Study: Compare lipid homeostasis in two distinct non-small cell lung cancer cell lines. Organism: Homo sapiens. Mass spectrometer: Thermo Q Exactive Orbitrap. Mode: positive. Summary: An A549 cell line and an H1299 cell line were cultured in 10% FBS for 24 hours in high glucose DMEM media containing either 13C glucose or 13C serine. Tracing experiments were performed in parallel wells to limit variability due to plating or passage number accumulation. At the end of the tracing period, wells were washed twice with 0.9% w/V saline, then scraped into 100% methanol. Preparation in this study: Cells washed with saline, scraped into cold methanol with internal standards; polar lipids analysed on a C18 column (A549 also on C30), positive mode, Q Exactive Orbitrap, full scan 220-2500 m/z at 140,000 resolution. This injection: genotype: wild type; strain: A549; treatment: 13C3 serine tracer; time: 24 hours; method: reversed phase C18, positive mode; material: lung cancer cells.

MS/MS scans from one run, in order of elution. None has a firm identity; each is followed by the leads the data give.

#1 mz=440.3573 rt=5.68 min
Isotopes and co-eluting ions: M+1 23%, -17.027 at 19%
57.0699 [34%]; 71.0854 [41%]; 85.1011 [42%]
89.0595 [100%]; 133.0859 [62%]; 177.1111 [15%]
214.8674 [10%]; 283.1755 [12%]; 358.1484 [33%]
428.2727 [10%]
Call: Tentatively CCCCCCCCCCOCCOCCOCCOCCOCCOCCO or a related isomer (C22H46O7, [M+NH4]+). Class: Organooxygen compounds.
Annotated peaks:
m/z 57.0699 C4H9+
m/z 71.0854 C5H11+
m/z 85.1011 C6H13+
m/z 89.0595 C4H9O2+
m/z 133.0859 C6H13O3+
m/z 177.1111 C8H17O4+
m/z 283.1755 C12H27O7+
Possible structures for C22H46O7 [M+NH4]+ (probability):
0.59 CCCCCCCCCCOCCOCCOCCOCCOCCOCCO
0.06 CC(C)CCCCCCCOCCOCCOCCOCCOCCOCCO
0.35 something else

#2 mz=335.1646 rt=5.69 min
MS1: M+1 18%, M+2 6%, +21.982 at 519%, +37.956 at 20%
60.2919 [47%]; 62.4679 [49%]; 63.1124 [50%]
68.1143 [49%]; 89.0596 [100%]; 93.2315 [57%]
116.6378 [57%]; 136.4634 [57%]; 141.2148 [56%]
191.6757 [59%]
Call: Tentative composition C17H28NaO3S+. This scan alone may not settle the call. Some main peaks are unassigned, so the spectrum may be mixed.

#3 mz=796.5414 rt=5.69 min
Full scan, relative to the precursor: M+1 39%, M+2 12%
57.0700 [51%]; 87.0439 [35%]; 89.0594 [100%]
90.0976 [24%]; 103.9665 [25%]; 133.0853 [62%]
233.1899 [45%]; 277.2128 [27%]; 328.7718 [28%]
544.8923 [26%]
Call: C40H78NO14+; most likely C40H74O14 as [M+NH4]+. No structure assigned.
Annotated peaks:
m/z 57.0700 C4H9+
m/z 87.0439 C4H7O2+
m/z 89.0594 C4H9O2+
m/z 133.0853 C6H13O3+
m/z 233.1899 C16H25O+
Possible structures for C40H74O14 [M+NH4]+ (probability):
0.49 Triton X-100.13, CC(C)(C)CC(C)(C)c1ccc(OCCOCCOCCOCCOCCOCCOCCOCCOCCOCCOCCOCCOCCO)cc1
0.20 CCCCCCCCc1ccc(OCCOCCOCCOCCOCCOCCOCCOCCOCCOCCOCCOCCOCCO)cc1
0.31 something else

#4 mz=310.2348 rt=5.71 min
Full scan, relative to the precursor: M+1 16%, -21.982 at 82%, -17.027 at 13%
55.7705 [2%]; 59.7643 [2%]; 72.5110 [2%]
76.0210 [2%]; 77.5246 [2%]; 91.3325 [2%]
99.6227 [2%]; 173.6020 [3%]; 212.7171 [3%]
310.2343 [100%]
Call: The ion is C16H33NNaO3+. This ion alone may not settle the call.

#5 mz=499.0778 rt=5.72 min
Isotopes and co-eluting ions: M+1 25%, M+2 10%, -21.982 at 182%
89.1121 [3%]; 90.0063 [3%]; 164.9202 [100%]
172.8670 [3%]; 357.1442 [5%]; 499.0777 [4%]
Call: Reads as inorganic or metal-containing ion.

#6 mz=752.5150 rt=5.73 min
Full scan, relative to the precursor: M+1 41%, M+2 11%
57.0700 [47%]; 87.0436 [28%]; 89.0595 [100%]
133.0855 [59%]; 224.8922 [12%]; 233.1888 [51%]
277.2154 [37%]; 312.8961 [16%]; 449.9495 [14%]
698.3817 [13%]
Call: Likely CC(C)(C)CC(C)(C)c1ccc(OCCOCCOCCOCCOCCOCCOCCOCCOCCOCCOCCOCCO)cc1 (C38H70O13, [M+NH4]+). Class: Benzene and substituted derivatives.
Annotated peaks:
m/z 57.0700 C4H9+
m/z 87.0436 C4H7O2+
m/z 89.0595 C4H9O2+
m/z 133.0855 C6H13O3+
m/z 233.1888 C16H25O+
m/z 277.2154 C18H29O2+
Possible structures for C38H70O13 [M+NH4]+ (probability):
0.72 CC(C)(C)CC(C)(C)c1ccc(OCCOCCOCCOCCOCCOCCOCCOCCOCCOCCOCCOCCO)cc1
0.04 CCCCCCCCc1ccc(OCCOCCOCCOCCOCCOCCOCCOCCOCCOCCOCCOCCO)cc1
0.24 something else

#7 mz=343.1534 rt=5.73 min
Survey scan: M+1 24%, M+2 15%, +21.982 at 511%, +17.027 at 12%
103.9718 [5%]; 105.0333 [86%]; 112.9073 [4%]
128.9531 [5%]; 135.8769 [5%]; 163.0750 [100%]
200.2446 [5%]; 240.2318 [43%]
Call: [M+H]+ of C20H22O5; best candidate, uncertain: Di(propylene glycol) dibenzoate, CC(COCC(C)OC(=O)c1ccccc1)OC(=O)c1ccccc1. Class: Benzene and substituted derivatives.
Annotated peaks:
m/z 105.0333 C7H5O+
m/z 163.0750 C10H11O2+
Possible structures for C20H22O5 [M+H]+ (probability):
0.58 Di(propylene glycol) dibenzoate, CC(COCC(C)OC(=O)c1ccccc1)OC(=O)c1ccccc1
0.11 2-(2-benzoyloxypropoxy)propyl benzoate, CC(COC(=O)c1ccccc1)OCC(C)OC(=O)c1ccccc1
0.10 3-(3-benzoyloxypropoxy)propyl benzoate, O=C(OCCCOCCCOC(=O)c1ccccc1)c1ccccc1
0.09 2-(1-benzoyloxypropan-2-yloxy)propyl benzoate, CC(COC(=O)c1ccccc1)OC(C)COC(=O)c1ccccc1
0.12 something else

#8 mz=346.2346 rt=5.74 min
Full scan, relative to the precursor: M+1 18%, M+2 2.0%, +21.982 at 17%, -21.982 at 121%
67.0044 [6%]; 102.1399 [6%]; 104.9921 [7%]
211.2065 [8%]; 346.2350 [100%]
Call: The ion is C19H33NNaO3+. This ion alone may not settle the call.

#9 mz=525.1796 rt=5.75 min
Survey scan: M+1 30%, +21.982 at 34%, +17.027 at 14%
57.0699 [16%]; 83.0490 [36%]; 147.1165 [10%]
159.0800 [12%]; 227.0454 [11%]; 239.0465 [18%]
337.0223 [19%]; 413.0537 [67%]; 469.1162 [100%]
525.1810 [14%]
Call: Tentative composition C25H35O8P2+.
Annotated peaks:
m/z 57.0699 C4H9+
m/z 83.0490 C5H7O+
m/z 147.1165 C11H15+
m/z 159.0800 C11H11O+
m/z 227.0454 C10H12O4P+
m/z 239.0465 C11H12O4P+
m/z 337.0223 C11H15O8P2+
m/z 413.0537 C17H19O8P2+
m/z 469.1162 C21H27O8P2+ loss of C4H8
m/z 525.1810 C25H35O8P2+ (precursor)
Possible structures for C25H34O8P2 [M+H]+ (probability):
0.13 CC(C)(C)c1ccc(OP2(=O)OCC3(COP(=O)(Oc4ccccc4)OC3)CO2)c(C(C)(C)C)c1 (in silico)
0.87 something else

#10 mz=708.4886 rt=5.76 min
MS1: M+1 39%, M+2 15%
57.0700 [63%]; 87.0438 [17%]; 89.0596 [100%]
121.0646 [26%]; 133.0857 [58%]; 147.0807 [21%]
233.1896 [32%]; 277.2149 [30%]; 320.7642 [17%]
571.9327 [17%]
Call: Likely Octoxynol-11, CC(C)(C)CC(C)(C)c1ccc(OCCOCCOCCOCCOCCOCCOCCOCCOCCOCCOCCO)cc1 (C36H66O12, [M+NH4]+). Class: Benzene and substituted derivatives.
Annotated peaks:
m/z 57.0700 C4H9+
m/z 87.0438 C4H7O2+
m/z 89.0596 C4H9O2+
m/z 121.0646 C8H9O+
m/z 133.0857 C6H13O3+
m/z 147.0807 C10H11O+
m/z 233.1896 C16H25O+
m/z 277.2149 C18H29O2+
Possible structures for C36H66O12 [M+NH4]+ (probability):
0.72 Octoxynol-11, CC(C)(C)CC(C)(C)c1ccc(OCCOCCOCCOCCOCCOCCOCCOCCOCCOCCOCCO)cc1
0.03 CCCCCCCCc1ccc(OCCOCCOCCOCCOCCOCCOCCOCCOCCOCCOCCO)cc1
0.25 something else

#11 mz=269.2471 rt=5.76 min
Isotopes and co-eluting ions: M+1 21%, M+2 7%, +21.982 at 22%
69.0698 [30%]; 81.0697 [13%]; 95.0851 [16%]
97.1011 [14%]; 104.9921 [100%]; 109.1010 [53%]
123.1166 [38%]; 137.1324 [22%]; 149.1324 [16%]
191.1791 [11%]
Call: C17H33O2+; most likely C17H32O2 as [M+H]+. No structure assigned.
Annotated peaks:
m/z 69.0698 C5H9+
m/z 81.0697 C6H9+
m/z 95.0851 C7H11+
m/z 97.1011 C7H13+
m/z 109.1010 C8H13+
m/z 123.1166 C9H15+
m/z 137.1324 C10H17+
m/z 191.1791 C14H23+ loss of C3H10O2

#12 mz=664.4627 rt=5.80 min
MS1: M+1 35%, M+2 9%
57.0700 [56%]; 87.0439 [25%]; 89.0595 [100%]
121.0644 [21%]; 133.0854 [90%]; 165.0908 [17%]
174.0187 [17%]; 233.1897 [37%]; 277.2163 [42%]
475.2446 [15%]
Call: [M+NH4]+ of C34H62O11; best candidate, uncertain: Oxtoxynol-10, CC(C)(C)CC(C)(C)c1ccc(OCCOCCOCCOCCOCCOCCOCCOCCOCCOCCO)cc1. Class: Benzene and substituted derivatives.
Annotated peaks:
m/z 57.0700 C4H9+
m/z 87.0439 C4H7O2+
m/z 89.0595 C4H9O2+
m/z 121.0644 C8H9O+
m/z 133.0854 C6H13O3+
m/z 165.0908 C10H13O2+
m/z 233.1897 C16H25O+
m/z 277.2163 C18H29O2+
Possible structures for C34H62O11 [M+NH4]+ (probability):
0.52 Oxtoxynol-10, CC(C)(C)CC(C)(C)c1ccc(OCCOCCOCCOCCOCCOCCOCCOCCOCCOCCO)cc1
0.07 CCCCCCCCc1ccc(OCCOCCOCCOCCOCCOCCOCCOCCOCCOCCO)cc1
0.41 something else

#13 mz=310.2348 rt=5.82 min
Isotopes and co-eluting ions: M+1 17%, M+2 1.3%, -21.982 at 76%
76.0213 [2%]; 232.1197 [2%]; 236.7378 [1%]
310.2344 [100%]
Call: The ion is C16H33NNaO3+. This ion alone may not settle the call.

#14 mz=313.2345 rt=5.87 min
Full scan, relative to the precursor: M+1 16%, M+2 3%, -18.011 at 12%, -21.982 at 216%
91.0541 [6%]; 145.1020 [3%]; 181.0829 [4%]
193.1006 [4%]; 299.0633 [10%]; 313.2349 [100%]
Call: The ion is C16H34NaO4+. This ion alone may not settle the call.

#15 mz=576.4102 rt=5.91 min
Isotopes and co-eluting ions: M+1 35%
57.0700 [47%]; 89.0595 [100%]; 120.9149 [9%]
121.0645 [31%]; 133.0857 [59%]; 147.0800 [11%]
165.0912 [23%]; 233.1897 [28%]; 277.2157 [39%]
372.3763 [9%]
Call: Likely Anapoe-X-114, CC(C)(C)CC(C)(C)c1ccc(OCCOCCOCCOCCOCCOCCOCCOCCO)cc1 (C30H54O9, [M+NH4]+). Class: Benzene and substituted derivatives.
Annotated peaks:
m/z 57.0700 C4H9+
m/z 89.0595 C4H9O2+
m/z 121.0645 C8H9O+
m/z 133.0857 C6H13O3+
m/z 147.0800 C10H11O+
m/z 165.0912 C10H13O2+
m/z 233.1897 C16H25O+
m/z 277.2157 C18H29O2+
Possible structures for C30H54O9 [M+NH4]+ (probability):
0.70 Anapoe-X-114, CC(C)(C)CC(C)(C)c1ccc(OCCOCCOCCOCCOCCOCCOCCOCCO)cc1
0.30 something else

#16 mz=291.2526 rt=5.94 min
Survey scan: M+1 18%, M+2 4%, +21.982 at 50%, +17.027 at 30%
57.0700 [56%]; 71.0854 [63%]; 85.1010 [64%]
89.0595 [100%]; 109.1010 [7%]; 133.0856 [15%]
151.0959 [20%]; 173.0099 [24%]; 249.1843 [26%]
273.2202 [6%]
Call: [M+H]+ of C16H34O4; probably 2-[2-(2-decoxyethoxy)ethoxy]ethanol, CCCCCCCCCCOCCOCCOCCO or a near isomer. Class: Organooxygen compounds.
Annotated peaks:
m/z 57.0700 C4H9+
m/z 71.0854 C5H11+
m/z 85.1010 C6H13+
m/z 109.1010 C8H13+
m/z 151.0959 C6H15O4+
Possible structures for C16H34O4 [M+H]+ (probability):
0.71 2-[2-(2-decoxyethoxy)ethoxy]ethanol, CCCCCCCCCCOCCOCCOCCO
0.03 2-[2-[2-(8-methylnonoxy)ethoxy]ethoxy]ethanol, CC(C)CCCCCCCOCCOCCOCCO
0.26 something else

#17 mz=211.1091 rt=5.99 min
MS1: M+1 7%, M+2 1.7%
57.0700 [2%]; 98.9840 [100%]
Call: [M+H]+ of C8H19O4P; best candidate, uncertain: Di-n-butyl phosphate, CCCCOP(=O)(O)OCCCC. Class: Organic phosphoric acids and derivatives.
Annotated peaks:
m/z 98.9840 H4O4P+
Possible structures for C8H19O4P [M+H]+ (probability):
0.62 Di-n-butyl phosphate, CCCCOP(=O)(O)OCCCC
0.05 bis(2-methylpropyl) hydrogen phosphate, CC(C)COP(=O)(O)OCC(C)C
0.33 something else

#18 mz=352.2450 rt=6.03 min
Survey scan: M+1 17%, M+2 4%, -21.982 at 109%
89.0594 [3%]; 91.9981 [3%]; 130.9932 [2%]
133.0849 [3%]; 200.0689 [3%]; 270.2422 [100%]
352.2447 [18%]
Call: Candidate ion formulas, none certain: C18H35NNaO4+ 0.25. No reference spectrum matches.

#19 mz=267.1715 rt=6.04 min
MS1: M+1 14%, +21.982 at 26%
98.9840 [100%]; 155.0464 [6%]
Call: Likely Tributyl phosphate, CCCCOP(=O)(OCCCC)OCCCC (C12H27O4P, [M+H]+). Class: Organic phosphoric acids and derivatives.
Annotated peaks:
m/z 98.9840 H4O4P+
m/z 155.0464 C4H12O4P+
Possible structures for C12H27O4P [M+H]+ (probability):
0.75 Tributyl phosphate, CCCCOP(=O)(OCCCC)OCCCC
0.06 Triisobutyl phosphate, CC(C)COP(=O)(OCC(C)C)OCC(C)C
0.19 something else

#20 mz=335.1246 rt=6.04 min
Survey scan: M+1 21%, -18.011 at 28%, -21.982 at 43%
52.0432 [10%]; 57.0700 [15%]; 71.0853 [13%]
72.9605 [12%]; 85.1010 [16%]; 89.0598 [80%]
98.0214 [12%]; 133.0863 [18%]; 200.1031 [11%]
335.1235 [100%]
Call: C19H20NaO4+; most likely C19H20O4 as [M+Na]+. No structure assigned. This ion alone may not settle the call.
Annotated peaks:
m/z 57.0700 C4H9+
m/z 71.0853 C5H11+
m/z 85.1010 C6H13+
m/z 335.1235 C19H20NaO4+ (precursor)

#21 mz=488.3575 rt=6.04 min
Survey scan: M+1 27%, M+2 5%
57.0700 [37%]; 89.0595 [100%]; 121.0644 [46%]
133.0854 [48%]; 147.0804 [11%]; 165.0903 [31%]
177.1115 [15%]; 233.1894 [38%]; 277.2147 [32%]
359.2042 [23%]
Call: Likely CC(C)(C)CC(C)(C)c1ccc(OCCOCCOCCOCCOCCOCCO)cc1 (C26H46O7, [M+NH4]+). Class: Benzene and substituted derivatives.
Annotated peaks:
m/z 57.0700 C4H9+
m/z 121.0644 C8H9O+
m/z 147.0804 C10H11O+
m/z 165.0903 C10H13O2+
m/z 233.1894 C16H25O+
Possible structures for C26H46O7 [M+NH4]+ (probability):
0.76 CC(C)(C)CC(C)(C)c1ccc(OCCOCCOCCOCCOCCOCCO)cc1
0.24 something else

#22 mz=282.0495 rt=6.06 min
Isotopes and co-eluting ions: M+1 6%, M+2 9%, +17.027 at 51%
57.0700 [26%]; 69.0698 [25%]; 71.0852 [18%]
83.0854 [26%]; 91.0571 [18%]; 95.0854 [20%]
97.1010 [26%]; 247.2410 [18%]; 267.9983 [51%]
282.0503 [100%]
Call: Small ions: 71.0852 C5H11+, 69.0698 C5H9+, 57.0700 C4H9+. No formula scored well. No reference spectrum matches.

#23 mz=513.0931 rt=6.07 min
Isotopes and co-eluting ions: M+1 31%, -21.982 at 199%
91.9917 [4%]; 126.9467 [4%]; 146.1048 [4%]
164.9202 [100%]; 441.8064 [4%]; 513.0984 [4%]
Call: Reads as inorganic or metal-containing ion.

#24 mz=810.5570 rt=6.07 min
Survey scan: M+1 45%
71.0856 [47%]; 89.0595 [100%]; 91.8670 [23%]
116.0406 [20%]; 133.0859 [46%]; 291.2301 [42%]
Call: [M+NH4]+ of C41H76O14; best candidate, uncertain: CCCCCCCCCc1ccc(OCCOCCOCCOCCOCCOCCOCCOCCOCCOCCOCCOCCOCCO)cc1.
Annotated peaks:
m/z 71.0856 C5H11+
m/z 89.0595 C4H9O2+
m/z 133.0859 C6H13O3+
Possible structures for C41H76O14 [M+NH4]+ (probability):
0.59 CCCCCCCCCc1ccc(OCCOCCOCCOCCOCCOCCOCCOCCOCCOCCOCCOCCOCCO)cc1
0.41 something else

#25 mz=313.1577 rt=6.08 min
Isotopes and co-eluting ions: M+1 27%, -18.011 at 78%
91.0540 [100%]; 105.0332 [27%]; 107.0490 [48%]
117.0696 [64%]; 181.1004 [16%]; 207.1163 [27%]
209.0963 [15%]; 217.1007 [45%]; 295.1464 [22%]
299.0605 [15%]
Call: C23H21O+; most likely C23H20O as [M+H]+. No structure assigned.
Annotated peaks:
m/z 91.0540 C7H7+
m/z 105.0332 C7H5O+
m/z 107.0490 C7H7O+
m/z 117.0696 C9H9+
m/z 181.1004 C14H13+
m/z 207.1163 C16H15+
m/z 209.0963 C15H13O+
m/z 217.1007 C17H13+ loss of C6H8O
m/z 295.1464 C23H19+ loss of H2O

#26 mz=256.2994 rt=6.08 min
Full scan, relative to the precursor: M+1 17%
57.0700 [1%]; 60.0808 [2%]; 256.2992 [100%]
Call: [M]+ of C17H38N; probably Trimethyltetradecylammonium, CCCCCCCCCCCCCC[N+](C)(C)C or a near isomer. Class: Organonitrogen compounds.
Annotated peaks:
m/z 57.0700 C4H9+
m/z 60.0808 C3H10N+
m/z 256.2992 C17H38N+ (precursor)
Possible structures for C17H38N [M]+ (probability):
0.82 Trimethyltetradecylammonium, CCCCCCCCCCCCCC[N+](C)(C)C
0.18 something else

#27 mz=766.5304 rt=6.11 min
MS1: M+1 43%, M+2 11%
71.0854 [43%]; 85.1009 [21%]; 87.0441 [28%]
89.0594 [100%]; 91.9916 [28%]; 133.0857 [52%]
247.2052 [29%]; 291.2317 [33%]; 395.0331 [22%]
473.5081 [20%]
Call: Tentatively CCCCCCCCCc1ccc(OCCOCCOCCOCCOCCOCCOCCOCCOCCOCCOCCOCCO)cc1 or a related isomer (C39H72O13, [M+NH4]+). Class: Phenol ethers.
Annotated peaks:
m/z 71.0854 C5H11+
m/z 85.1009 C6H13+
m/z 87.0441 C4H7O2+
m/z 89.0594 C4H9O2+
m/z 133.0857 C6H13O3+
m/z 247.2052 C17H27O+
m/z 291.2317 C19H31O2+
m/z 473.5081 C34H65+
Possible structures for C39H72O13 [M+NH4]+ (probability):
0.33 CCCCCCCCCc1ccc(OCCOCCOCCOCCOCCOCCOCCOCCOCCOCCOCCOCCO)cc1
0.10 CCCCCCC(C)(C)c1ccc(OCCOCCOCCOCCOCCOCCOCCOCCOCCOCCOCCOCCO)cc1
0.06 CCC(C)CCC(CC)c1ccc(OCCOCCOCCOCCOCCOCCOCCOCCOCCOCCOCCOCCO)cc1
0.03 CCCCC(CCCC)c1ccc(OCCOCCOCCOCCOCCOCCOCCOCCOCCOCCOCCOCCO)cc1
0.48 something else

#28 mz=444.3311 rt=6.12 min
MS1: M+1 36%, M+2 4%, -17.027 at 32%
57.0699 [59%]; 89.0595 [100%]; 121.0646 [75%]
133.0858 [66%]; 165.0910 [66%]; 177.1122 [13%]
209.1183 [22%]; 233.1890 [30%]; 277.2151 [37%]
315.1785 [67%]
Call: Likely CC(C)(C)CC(C)(C)c1ccc(OCCOCCOCCOCCOCCO)cc1 (C24H42O6, [M+NH4]+). Class: Benzene and substituted derivatives.
Annotated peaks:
m/z 57.0699 C4H9+
m/z 121.0646 C8H9O+
m/z 165.0910 C10H13O2+
m/z 233.1890 C16H25O+
m/z 315.1785 C16H27O6+
Possible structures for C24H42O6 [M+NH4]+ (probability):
0.75 CC(C)(C)CC(C)(C)c1ccc(OCCOCCOCCOCCOCCO)cc1
0.25 something else

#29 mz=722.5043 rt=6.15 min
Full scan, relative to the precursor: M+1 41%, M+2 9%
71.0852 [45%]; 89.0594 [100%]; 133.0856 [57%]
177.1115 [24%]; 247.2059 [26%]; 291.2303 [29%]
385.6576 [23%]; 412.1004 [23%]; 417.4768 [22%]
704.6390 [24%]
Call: [M+NH4]+ of C37H68O12; best candidate, uncertain: CCCCCCCCCc1ccc(OCCOCCOCCOCCOCCOCCOCCOCCOCCOCCOCCO)cc1. Class: Phenol ethers.
Annotated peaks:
m/z 71.0852 C5H11+
m/z 89.0594 C4H9O2+
m/z 133.0856 C6H13O3+
m/z 177.1115 C8H17O4+
m/z 247.2059 C17H27O+
m/z 291.2303 C19H31O2+
Possible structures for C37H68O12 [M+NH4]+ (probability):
0.57 CCCCCCCCCc1ccc(OCCOCCOCCOCCOCCOCCOCCOCCOCCOCCOCCO)cc1
0.43 something else

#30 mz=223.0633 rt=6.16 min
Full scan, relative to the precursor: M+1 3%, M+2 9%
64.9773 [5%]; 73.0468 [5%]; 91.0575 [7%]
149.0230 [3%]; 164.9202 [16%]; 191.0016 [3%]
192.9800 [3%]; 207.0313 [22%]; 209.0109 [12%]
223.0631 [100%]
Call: Reads as siloxane background ion.
